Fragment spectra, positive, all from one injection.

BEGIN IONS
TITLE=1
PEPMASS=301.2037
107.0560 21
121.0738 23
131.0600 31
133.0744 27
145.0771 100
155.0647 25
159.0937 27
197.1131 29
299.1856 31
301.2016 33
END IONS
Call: By mass alone: 131.0600 C8H7N2+. Observed at 6.1 min.

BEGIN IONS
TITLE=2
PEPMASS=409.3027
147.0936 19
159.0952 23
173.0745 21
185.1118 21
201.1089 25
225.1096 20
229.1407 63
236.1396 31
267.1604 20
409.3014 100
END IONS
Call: No annotation. Observed at 6.2 min.

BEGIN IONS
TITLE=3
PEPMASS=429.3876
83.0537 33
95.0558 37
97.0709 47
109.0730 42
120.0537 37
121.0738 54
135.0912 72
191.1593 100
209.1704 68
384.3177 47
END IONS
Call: By mass alone: 135.0912 C8H11N2+. Observed at 6.2 min.

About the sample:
Organism: Atheniella adonia
MS platform: impact HD
Setting: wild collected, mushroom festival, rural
Extract: methanol
Material: mushroom fruiting body tissue
Project: Mount Pisgah Mushrooms 2019 Samples
Keywords: Mushrooms, Mount Pisgah
